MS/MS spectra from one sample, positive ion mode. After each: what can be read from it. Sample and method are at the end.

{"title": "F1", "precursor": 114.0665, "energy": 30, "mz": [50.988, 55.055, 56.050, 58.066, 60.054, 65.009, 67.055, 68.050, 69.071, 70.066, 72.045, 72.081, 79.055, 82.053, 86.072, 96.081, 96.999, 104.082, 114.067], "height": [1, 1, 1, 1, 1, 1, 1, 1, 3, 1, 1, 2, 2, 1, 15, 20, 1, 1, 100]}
Ion formula C4H8N3O+; adduct and structure open. Elutes at 4.8 min.

{"title": "F2", "precursor": 123.0555, "energy": 30, "mz": [78.035, 80.050, 95.061, 96.045, 106.029, 123.056], "height": [1, 21, 1, 6, 2, 100], "annotation": ["C5H4N+", "C5H6N+", "", "C5H6NO+", "C6H4NO+", "C6H7N2O+ precursor"]}
Likely Nicotinamide, NC(=O)c1cccnc1 or a close isomer (C6H6N2O, [M+H]+). Class: Pyridines and derivatives. Estimated probability 0.72. Elutes at 4.8 min.
Structure candidates for C6H6N2O [M+H]+, most likely first: Nicotinamide, NC(=O)c1cccnc1 (0.45) | not listed (0.55)

{"title": "F3", "precursor": 274.2740, "precursor_charge": "1+", "energy": 30, "mz": [88.076, 102.092, 106.087, 212.237, 256.263, 274.274], "height": [2, 1, 3, 9, 4, 100], "annotation": ["C4H10NO+", "C5H12NO+", "C4H12NO2+", "C14H30N+", "", "C16H36NO2+ precursor"]}
Ion C16H36NO2+, likely [M+H]+ of C16H35NO2; structure open. Estimated probability 0.73. Elutes at 4.8 min.
Structure candidates, most likely first: Palmitic acid, CCCCCCCCCCCCCCCC(=O)O as [M+NH4]+ (0.16) | Lauryldiethanolamine, CCCCCCCCCCCCN(CCO)CCO as [M+H]+ (0.05) | not listed (0.79)

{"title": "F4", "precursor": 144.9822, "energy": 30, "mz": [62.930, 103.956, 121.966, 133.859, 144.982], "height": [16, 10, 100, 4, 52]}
Likely inorganic or metal-containing ion. Estimated probability 0.80. Elutes at 4.8 min.

{"title": "F5", "precursor": 828.5511, "precursor_charge": "1+", "energy": 30, "mz": [67.055, 71.074, 71.086, 79.055, 81.071, 83.086, 85.102, 86.097, 91.055, 93.070, 95.086, 105.070, 109.102, 117.070, 119.086, 131.086, 146.982, 184.073, 188.008, 239.237, 441.238, 513.238, 623.503, 645.486], "height": [4, 4, 4, 2, 4, 3, 3, 44, 4, 4, 6, 3, 4, 2, 3, 4, 100, 11, 6, 2, 3, 6, 10, 68], "annotation": ["", "", "", "", "C6H9+", "", "", "C5H12N+", "", "C7H9+", "C7H11+", "", "", "", "", "", "C2H5NaO4P+", "", "C4H8NNaO4P+", "", "", "", "", "C34H71NaO7P+"]}
Ion C46H80NNaO8P+, likely [M+Na]+ of C46H80NO8P; structure open. Class: Glycerophospholipids. Estimated probability 0.88. Elutes at 4.8 min.

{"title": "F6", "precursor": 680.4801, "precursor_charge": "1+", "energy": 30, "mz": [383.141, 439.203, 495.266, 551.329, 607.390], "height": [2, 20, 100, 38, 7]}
Tentative composition C42H67NO4P+. Elutes at 4.8 min.

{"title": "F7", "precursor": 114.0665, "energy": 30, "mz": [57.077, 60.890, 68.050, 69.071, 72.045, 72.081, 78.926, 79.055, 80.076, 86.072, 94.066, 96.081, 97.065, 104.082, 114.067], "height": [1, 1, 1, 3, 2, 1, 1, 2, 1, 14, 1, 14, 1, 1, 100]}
Ion formula C4H8N3O+; adduct and structure open. Elutes at 4.8 min.

{"title": "F8", "precursor": 780.5526, "precursor_charge": "1+", "energy": 30, "mz": [86.097, 125.000, 146.982, 184.074, 575.504, 597.486], "height": [13, 2, 23, 100, 4, 6], "annotation": ["C5H12N+", "", "C2H5NaO4P+", "", "C35H68NaO4+", ""]}
Tentative composition C42H80NNaO8P+. Class: Glycerophospholipids. This ion alone may not settle the call. Estimated probability 0.88. Elutes at 4.8 min.

{"title": "F9", "precursor": 112.0509, "energy": 30, "mz": [56.050, 69.045, 84.069, 94.040, 95.025, 112.051], "height": [1, 8, 1, 2, 17, 100], "annotation": ["C3H6N+", "C3H5N2+", "", "C4H4N3+", "C4H3N2O+", "C4H6N3O+ precursor"]}
Likely Cytosine, N=c1ccnc(O)[nH]1 (C4H5N3O, [M+H]+). Estimated probability 0.75. Elutes at 4.9 min.
Structure candidates for C4H5N3O [M+H]+, most likely first: Cytosine, N=c1ccnc(O)[nH]1 (0.75) | not listed (0.25)

{"title": "F10", "precursor": 123.0555, "energy": 30, "mz": [78.035, 80.050, 96.045, 106.029, 123.056], "height": [1, 22, 7, 2, 100], "annotation": ["C5H4N+", "C5H6N+", "C5H6NO+", "C6H4NO+", "C6H7N2O+ precursor"]}
Likely Nicotinamide, NC(=O)c1cccnc1 or a close isomer (C6H6N2O, [M+H]+). Class: Pyridines and derivatives. Estimated probability 0.72. Elutes at 4.9 min.
Structure candidates for C6H6N2O [M+H]+, most likely first: Nicotinamide, NC(=O)c1cccnc1 (0.45) | not listed (0.55)

{"title": "F11", "precursor": 268.1040, "precursor_charge": "1+", "energy": 30, "mz": [81.071, 95.086, 136.062], "height": [4, 3, 100], "annotation": ["", "", "C5H6N5+ protonated adenine"]}
Likely Adenosine, Nc1ncnc2c1ncn2C1OC(CO)C(O)C1O (C10H13N5O4, [M+H]+). Estimated probability 0.79. Elutes at 4.9 min.
Structure candidates for C10H13N5O4 [M+H]+, most likely first: Adenosine, Nc1ncnc2c1ncn2C1OC(CO)C(O)C1O (0.79) | not listed (0.21)

{"title": "F12", "precursor": 86.0971, "energy": 30, "mz": [56.050, 70.066, 71.074, 86.097], "height": [15, 3, 100, 80], "annotation": ["C3H6N+", "", "", "C5H12N+ precursor"]}
Tentative composition C5H12N+. Estimated probability 0.84. Elutes at 4.9 min.
Structure candidates, most likely first: n,n,n-trimethylethenaminium, C=C[N+](C)(C)C as [M]+ (0.17) | diethyl(methanidylidene)azanium, [CH-]=[N+](CC)CC as [M+H]+ (0.07) | N-ethenyl-N-methylethanamine, C=CN(C)CC as [M+H]+ (0.03) | not listed (0.73)

{"title": "F13", "precursor": 114.0665, "energy": 30, "mz": [55.028, 67.016, 67.934, 69.071, 70.066, 72.045, 72.081, 79.055, 82.053, 86.072, 96.081, 101.987, 104.083, 114.067], "height": [1, 1, 1, 2, 1, 2, 1, 3, 1, 14, 11, 1, 1, 100], "annotation": ["", "", "", "", "", "C3H6NO+", "", "", "", "C3H8N3+", "", "", "", "C4H8N3O+ precursor"]}
Likely Creatinine, CN1CC(=O)NC1=N (C4H7N3O, [M+H]+). Estimated probability 0.75. Elutes at 4.9 min.
Structure candidates, most likely first: Creatinine, CN1CC(=O)NC1=N as [M+H]+ (0.75) | Creatine, CN(CC(=O)O)C(=N)N as [M+H-H2O]+ (0.05) | not listed (0.20)

{"title": "F14", "precursor": 780.5527, "precursor_charge": "1+", "energy": 30, "mz": [86.097, 125.000, 146.982, 184.074, 575.504, 597.485], "height": [13, 2, 24, 100, 5, 7], "annotation": ["C5H12N+", "", "C2H5NaO4P+", "", "C35H68NaO4+", ""]}
Tentative composition C42H80NNaO8P+. Class: Glycerophospholipids. This ion alone may not settle the call. Estimated probability 0.85. Elutes at 4.9 min.

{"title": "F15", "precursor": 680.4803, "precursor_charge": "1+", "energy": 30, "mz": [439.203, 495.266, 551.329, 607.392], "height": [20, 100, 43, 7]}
Tentative composition C42H67NO4P+. Elutes at 4.9 min.

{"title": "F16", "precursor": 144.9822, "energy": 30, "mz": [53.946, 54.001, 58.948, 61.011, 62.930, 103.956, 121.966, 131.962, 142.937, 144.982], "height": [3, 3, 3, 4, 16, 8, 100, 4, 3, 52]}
Likely inorganic or metal-containing ion. Estimated probability 0.80. Elutes at 4.9 min.

{"title": "F17", "precursor": 828.5519, "precursor_charge": "1+", "energy": 30, "mz": [67.055, 69.071, 71.074, 71.086, 79.055, 81.071, 83.086, 85.102, 86.097, 91.055, 93.070, 95.086, 105.070, 107.086, 109.102, 119.086, 131.086, 146.982, 184.073, 188.008, 441.238, 513.238, 623.504, 645.486], "height": [4, 2, 4, 4, 3, 5, 2, 3, 45, 5, 3, 6, 3, 2, 4, 3, 3, 100, 11, 6, 4, 7, 9, 63], "annotation": ["", "", "", "C5H11+", "", "C6H9+", "", "", "C5H12N+", "C7H7+", "", "C7H11+", "", "", "", "", "", "C2H5NaO4P+", "", "C4H8NNaO4P+", "", "", "", "C34H71NaO7P+"]}
Ion C46H80NNaO8P+, likely [M+Na]+ of C46H80NO8P; structure open. Class: Glycerophospholipids. Estimated probability 0.88. Elutes at 5.0 min.

{"title": "F18", "precursor": 268.1040, "precursor_charge": "1+", "energy": 30, "mz": [81.070, 95.086, 109.101, 136.062, 268.105], "height": [3, 3, 3, 100, 2], "annotation": ["", "", "", "C5H6N5+ protonated adenine", "C10H14N5O4+ precursor"]}
Likely Adenosine, Nc1ncnc2c1ncn2C1OC(CO)C(O)C1O (C10H13N5O4, [M+H]+). Estimated probability 0.79. Elutes at 5.0 min.
Structure candidates for C10H13N5O4 [M+H]+, most likely first: Adenosine, Nc1ncnc2c1ncn2C1OC(CO)C(O)C1O (0.79) | not listed (0.21)

{"title": "F19", "precursor": 114.0666, "energy": 30, "mz": [69.071, 71.894, 72.045, 72.082, 79.055, 82.053, 86.072, 95.023, 96.081, 104.082, 114.067], "height": [2, 1, 2, 1, 1, 1, 15, 1, 10, 1, 100], "annotation": ["", "", "C3H6NO+", "", "", "", "C3H8N3+", "", "", "", "C4H8N3O+ precursor"]}
Likely Creatinine, CN1CC(=O)NC1=N (C4H7N3O, [M+H]+). Estimated probability 0.76. Elutes at 5.0 min.
Structure candidates, most likely first: Creatinine, CN1CC(=O)NC1=N as [M+H]+ (0.76) | Creatine, CN(CC(=O)O)C(=N)N as [M+H-H2O]+ (0.05) | not listed (0.19)

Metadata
Organism or sample type: Mus musculus
MS platform: Thermo Q Exactive HF-X Orbitrap
Sample: treatment: fed (control); method: HILIC positive mode; extract: acetonitrile/methanol/water 4/4/2; material: Liver; genotype: wild type; chromatography: HILIC; Merck ZIC-HILIC (2.1x100 mm, 3.5 μm)
Project: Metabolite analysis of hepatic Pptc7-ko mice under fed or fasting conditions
